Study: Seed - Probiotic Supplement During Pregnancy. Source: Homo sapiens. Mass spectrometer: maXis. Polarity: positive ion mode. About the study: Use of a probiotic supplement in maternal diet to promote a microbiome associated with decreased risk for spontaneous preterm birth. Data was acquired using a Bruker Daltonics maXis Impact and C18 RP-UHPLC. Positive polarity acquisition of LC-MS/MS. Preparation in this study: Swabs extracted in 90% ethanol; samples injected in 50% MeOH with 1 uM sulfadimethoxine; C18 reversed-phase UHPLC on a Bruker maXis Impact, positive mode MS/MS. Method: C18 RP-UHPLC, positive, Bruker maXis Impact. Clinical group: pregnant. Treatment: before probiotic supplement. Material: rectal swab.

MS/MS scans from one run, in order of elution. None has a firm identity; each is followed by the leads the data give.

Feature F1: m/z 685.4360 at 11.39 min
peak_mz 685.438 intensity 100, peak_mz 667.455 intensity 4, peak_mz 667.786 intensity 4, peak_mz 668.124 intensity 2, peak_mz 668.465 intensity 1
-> Ion formula probably C42H63NaO4P+. Another ion of the same compound would help confirm this.

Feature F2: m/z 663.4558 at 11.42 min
peak_mz 495.268 intensity 100 id C30H40O4P+, peak_mz 551.330 intensity 74 id C34H48O4P+, peak_mz 438.287 intensity 55, peak_mz 389.250 intensity 55, peak_mz 409.265 intensity 52, peak_mz 447.291 intensity 47, peak_mz 467.307 intensity 42, peak_mz 439.203 intensity 40 id C26H32O4P+, peak_mz 496.332 intensity 40, peak_mz 117.089 intensity 37
-> [M+H]+ of C42H63O4P; a weak lead is Tris(2,4-di-tert-butylphenyl)phosphate, CC(C)(C)c1ccc(OP(=O)(Oc2ccc(C(C)(C)C)cc2C(C)(C)C)Oc2ccc(C(C)(C)C)cc2C(C)(C)C)c(C(C)(C)C)c1 or something close to it. Class: Organic phosphoric acids and derivatives.
Chance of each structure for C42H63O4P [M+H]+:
- Tris(2,4-di-tert-butylphenyl)phosphate, CC(C)(C)c1ccc(OP(=O)(Oc2ccc(C(C)(C)C)cc2C(C)(C)C)Oc2ccc(C(C)(C)C)cc2C(C)(C)C)c(C(C)(C)C)c1: 0.43
- tris(2,6-ditert-butylphenyl) phosphate, CC(C)(C)c1cccc(C(C)(C)C)c1OP(=O)(Oc1c(C(C)(C)C)cccc1C(C)(C)C)Oc1c(C(C)(C)C)cccc1C(C)(C)C: 0.06
- none of these: 0.51

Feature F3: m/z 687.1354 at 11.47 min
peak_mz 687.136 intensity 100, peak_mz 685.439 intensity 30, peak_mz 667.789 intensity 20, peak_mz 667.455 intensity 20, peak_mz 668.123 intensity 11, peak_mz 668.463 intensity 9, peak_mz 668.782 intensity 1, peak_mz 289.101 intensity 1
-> Likely inorganic or metal-containing ion. A better scan would help confirm this.

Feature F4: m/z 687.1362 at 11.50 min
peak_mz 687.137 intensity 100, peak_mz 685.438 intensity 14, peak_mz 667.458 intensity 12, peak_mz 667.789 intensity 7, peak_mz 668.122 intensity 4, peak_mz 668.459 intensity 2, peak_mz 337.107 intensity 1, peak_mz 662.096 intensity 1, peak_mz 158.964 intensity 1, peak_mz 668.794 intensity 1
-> Likely inorganic or metal-containing ion. A better scan would help confirm this.

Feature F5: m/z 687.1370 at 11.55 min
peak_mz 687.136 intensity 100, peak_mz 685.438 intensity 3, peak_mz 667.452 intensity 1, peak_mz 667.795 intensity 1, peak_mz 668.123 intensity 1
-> Likely inorganic or metal-containing ion. A better scan would help confirm this.

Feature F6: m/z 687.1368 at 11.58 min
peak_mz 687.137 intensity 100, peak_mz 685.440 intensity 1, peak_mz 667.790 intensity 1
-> Likely inorganic or metal-containing ion. A better scan would help confirm this.

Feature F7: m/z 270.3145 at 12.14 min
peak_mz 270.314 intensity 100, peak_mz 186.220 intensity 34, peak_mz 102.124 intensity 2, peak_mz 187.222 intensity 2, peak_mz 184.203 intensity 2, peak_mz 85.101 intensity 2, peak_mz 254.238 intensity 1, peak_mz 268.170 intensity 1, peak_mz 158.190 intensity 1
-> Composition C18H40N+; not identified further. A better scan would help confirm this.

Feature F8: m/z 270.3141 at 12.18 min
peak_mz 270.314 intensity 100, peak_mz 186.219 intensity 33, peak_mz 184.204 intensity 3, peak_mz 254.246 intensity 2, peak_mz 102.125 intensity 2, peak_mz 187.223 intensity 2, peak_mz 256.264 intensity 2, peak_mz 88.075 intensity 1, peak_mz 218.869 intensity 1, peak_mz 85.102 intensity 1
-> Composition C18H40N+; not identified further. A better scan would help confirm this.
